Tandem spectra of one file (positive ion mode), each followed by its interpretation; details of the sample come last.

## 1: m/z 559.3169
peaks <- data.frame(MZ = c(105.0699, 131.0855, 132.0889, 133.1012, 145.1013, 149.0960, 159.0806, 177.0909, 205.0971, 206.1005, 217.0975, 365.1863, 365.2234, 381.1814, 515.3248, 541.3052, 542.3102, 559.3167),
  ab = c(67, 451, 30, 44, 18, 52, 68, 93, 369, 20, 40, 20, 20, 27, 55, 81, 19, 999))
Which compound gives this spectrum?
Ion formula probably C34H43N2O5+. RT 4.6 min.
Peak formulas, by exact mass: 559.3167: precursor; 541.3052: C34H41N2O4+ (H2O lost); 515.3248: C33H43N2O3+ (CO2 lost); 381.1814: C22H25N2O4+ (C12H18O lost); 365.2234: C23H29N2O2+ (C11H14O3 lost); 365.1863: C22H25N2O3+ (C12H18O2 lost); 217.0975: C12H13N2O2+; 205.0971: C11H13N2O2+; 177.0909: C11H13O2+; 159.0806: C11H11O+; 149.0960: C10H13O+; 145.1013: C11H13+; 133.1012: C10H13+; 131.0855: C10H11+; 105.0699: C8H9+

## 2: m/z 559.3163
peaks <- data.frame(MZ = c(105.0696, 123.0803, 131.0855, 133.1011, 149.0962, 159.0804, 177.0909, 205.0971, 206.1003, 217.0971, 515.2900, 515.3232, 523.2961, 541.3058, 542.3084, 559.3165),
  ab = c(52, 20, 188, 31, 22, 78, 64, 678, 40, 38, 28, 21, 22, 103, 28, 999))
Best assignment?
Ion formula probably C34H43N2O5+. RT 4.7 min.
Peak formulas, by exact mass: 559.3165: precursor; 541.3058: C34H41N2O4+ (H2O lost); 515.2900: C32H39N2O4+ (C2H4O lost); 217.0971: C12H13N2O2+; 205.0971: C11H13N2O2+; 177.0909: C11H13O2+; 159.0804: C11H11O+; 133.1011: C10H13+; 131.0855: C10H11+; 105.0696: C8H9+

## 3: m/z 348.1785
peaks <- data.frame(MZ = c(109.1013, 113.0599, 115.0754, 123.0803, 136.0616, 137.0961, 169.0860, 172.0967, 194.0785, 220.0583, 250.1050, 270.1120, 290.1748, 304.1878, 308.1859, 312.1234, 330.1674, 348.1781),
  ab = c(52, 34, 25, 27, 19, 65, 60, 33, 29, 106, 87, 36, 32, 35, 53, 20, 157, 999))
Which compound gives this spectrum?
Ion formula probably C17H27NNaO5+. RT 4.7 min.
Peak formulas, by exact mass: 348.1781: precursor; 330.1674: C17H25NNaO4+ (H2O lost); 308.1859: C17H26NO4+ (HNaO lost); 304.1878: C16H27NNaO3+ (CO2 lost); 290.1748: C17H24NO3+ (H3NaO2 lost); 250.1050: C11H17NNaO4+ (C6H10O lost); 220.0583: C9H11NNaO4+ (C8H16O lost); 194.0785: C8H13NNaO3+ (C9H14O2 lost); 172.0967: C8H14NO3+ (C9H13NaO2 lost); 169.0860: C9H13O3+ (C8H14NNaO2 lost); 137.0961: C9H13O+; 123.0803: C8H11O+; 115.0754: C6H11O2+; 113.0599: C6H9O2+; 109.1013: C8H13+

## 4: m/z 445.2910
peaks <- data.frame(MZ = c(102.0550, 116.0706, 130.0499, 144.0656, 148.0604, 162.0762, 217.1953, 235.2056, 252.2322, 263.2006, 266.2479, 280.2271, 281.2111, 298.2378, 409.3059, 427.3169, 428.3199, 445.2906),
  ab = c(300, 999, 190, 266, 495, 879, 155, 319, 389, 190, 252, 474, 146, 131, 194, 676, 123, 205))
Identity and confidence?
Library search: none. No formula scored well. Fragments with one fitting formula: 144.0656 C6H10NO3+, 130.0499 C5H8NO3+, 116.0706 C5H10NO2+, 102.0550 C4H8NO2+. RT 4.8 min.

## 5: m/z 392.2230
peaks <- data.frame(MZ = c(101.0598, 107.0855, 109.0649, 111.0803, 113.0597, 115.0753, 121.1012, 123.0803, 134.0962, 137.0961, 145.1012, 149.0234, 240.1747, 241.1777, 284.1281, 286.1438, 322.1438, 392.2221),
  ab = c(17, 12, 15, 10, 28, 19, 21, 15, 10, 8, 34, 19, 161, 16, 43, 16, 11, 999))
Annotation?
Ion formula probably C25H30NO3+. RT 4.8 min.
Peak formulas, by exact mass: 392.2221: precursor; 322.1438: C20H20NO3+ (C5H10 lost); 286.1438: C17H20NO3+ (C8H10 lost); 284.1281: C17H18NO3+ (C8H12 lost); 240.1747: C17H22N+ (C8H8O3 lost); 149.0234: C8H5O3+; 145.1012: C11H13+; 137.0961: C9H13O+; 134.0962: C9H12N+; 123.0803: C8H11O+; 121.1012: C9H13+; 115.0753: C6H11O2+; 113.0597: C6H9O2+; 111.0803: C7H11O+; 109.0649: C7H9O+; 107.0855: C8H11+; 101.0598: C5H9O2+

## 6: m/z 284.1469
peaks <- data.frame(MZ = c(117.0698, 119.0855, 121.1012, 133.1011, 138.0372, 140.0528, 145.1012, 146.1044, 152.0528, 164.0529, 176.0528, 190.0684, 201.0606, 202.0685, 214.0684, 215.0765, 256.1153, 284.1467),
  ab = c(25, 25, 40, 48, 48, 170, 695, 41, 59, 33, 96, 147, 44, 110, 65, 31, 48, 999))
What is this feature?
Ion formula probably C18H22NS+. RT 4.8 min.
Peak formulas, by exact mass: 284.1467: precursor; 256.1153: C16H18NS+ (C2H4 lost); 214.0684: C13H12NS+ (C5H10 lost); 202.0685: C12H12NS+ (C6H10 lost); 190.0684: C11H12NS+ (C7H10 lost); 176.0528: C10H10NS+ (C8H12 lost); 164.0529: C9H10NS+ (C9H12 lost); 152.0528: C8H10NS+ (C10H12 lost); 145.1012: C11H13+ (C7H9NS lost); 140.0528: C7H10NS+ (C11H12 lost); 138.0372: C7H8NS+ (C11H14 lost); 133.1011: C10H13+ (C8H9NS lost); 121.1012: C9H13+ (C9H9NS lost)

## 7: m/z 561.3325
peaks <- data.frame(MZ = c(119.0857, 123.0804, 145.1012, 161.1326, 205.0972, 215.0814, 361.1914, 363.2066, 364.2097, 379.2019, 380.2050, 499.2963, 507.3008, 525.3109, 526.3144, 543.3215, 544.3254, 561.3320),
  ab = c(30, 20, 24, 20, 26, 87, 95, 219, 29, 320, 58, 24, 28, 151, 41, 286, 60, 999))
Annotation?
Ion formula probably C34H45N2O5+. RT 4.8 min.
Peak formulas, by exact mass: 561.3320: precursor; 543.3215: C34H43N2O4+ (H2O lost); 525.3109: C34H41N2O3+ (2 H2O lost); 507.3008: C34H39N2O2+ (3 H2O lost); 499.2963: C32H39N2O3+ (C2H6O2 lost); 379.2019: C23H27N2O3+ (C11H18O2 lost); 363.2066: C23H27N2O2+ (C11H18O3 lost); 361.1914: C23H25N2O2+; 215.0814: C12H11N2O2+; 205.0972: C11H13N2O2+; 161.1326: C12H17+; 145.1012: C11H13+; 123.0804: C8H11O+; 119.0857: C9H11+

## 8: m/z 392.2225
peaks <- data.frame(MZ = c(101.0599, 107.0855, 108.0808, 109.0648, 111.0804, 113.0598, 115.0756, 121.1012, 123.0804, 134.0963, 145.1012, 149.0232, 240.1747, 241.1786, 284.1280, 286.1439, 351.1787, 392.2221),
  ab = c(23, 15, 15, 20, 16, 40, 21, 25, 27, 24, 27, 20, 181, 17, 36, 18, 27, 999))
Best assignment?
Ion formula probably C25H30NO3+. RT 4.9 min.
Peak formulas, by exact mass: 392.2221: precursor; 286.1439: C17H20NO3+ (C8H10 lost); 284.1280: C17H18NO3+ (C8H12 lost); 240.1747: C17H22N+ (C8H8O3 lost); 149.0232: C8H5O3+; 145.1012: C11H13+; 134.0963: C9H12N+; 123.0804: C8H11O+; 121.1012: C9H13+; 115.0756: C6H11O2+; 113.0598: C6H9O2+; 111.0804: C7H11O+; 109.0648: C7H9O+; 108.0808: C7H10N+; 107.0855: C8H11+; 101.0599: C5H9O2+

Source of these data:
Species: Streptomyces sp.
Acquired on: Q Exactive
Run details: material: culture extract; method: C18 reversed phase, positive mode DDA, Q Exactive; time: 14 days; medium: ISP-2 agar; extract: methanol
Dataset: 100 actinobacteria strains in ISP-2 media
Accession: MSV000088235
